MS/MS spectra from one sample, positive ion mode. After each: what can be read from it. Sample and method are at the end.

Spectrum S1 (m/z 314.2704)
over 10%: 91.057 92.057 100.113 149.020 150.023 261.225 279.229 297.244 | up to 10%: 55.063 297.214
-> Losses from the precursor: NH3 to 297.244. Low-mass fragments fit 100.113 C6H14N+. No confident formula. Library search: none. tR 51 s.

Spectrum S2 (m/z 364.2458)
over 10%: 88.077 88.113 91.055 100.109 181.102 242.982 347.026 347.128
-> Low-mass fragments fit 91.055 C7H7+, 88.113 C5H14N+, 88.077 C4H10NO+. Often a marker: 91.055 (benzyl or tropylium); isomers are possible. No confident formula. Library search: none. tR 53 s.

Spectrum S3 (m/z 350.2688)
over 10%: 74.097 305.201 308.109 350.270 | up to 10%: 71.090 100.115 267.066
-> Tentative composition C21H36NO3+. tR 56 s.

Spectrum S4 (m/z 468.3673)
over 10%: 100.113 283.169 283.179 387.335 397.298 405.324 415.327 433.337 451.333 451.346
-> Low-mass fragments fit 100.113 C6H14N+. Ranked ion formulas (unconfirmed): C27H50NO5+ (score 0.32, explains 67%). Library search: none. tR 46 s.

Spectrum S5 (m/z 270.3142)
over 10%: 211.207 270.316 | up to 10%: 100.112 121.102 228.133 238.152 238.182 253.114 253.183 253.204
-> Low-mass fragments fit 100.112 C6H14N+. No confident formula. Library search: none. tR 48 s.

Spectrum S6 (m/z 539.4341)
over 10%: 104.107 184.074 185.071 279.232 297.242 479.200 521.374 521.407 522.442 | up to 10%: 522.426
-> Low-mass fragments fit 104.107 C5H14NO+. Often a marker: 104.107 (choline); isomers are possible. No confident formula. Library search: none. tR 161 s.

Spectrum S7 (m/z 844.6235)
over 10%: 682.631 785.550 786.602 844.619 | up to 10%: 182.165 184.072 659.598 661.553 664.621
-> Tentative composition C48H88NNaO7P+. This scan alone may not settle the call. tR 452 s.

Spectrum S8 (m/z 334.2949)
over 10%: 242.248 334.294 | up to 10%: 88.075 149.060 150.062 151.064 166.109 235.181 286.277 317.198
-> Tentative composition C18H40NO4+. This scan alone may not settle the call. tR 45 s.

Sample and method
This injection: method: reversed-phase LC-MS, positive mode, QTOF; run type: pooled QC
Data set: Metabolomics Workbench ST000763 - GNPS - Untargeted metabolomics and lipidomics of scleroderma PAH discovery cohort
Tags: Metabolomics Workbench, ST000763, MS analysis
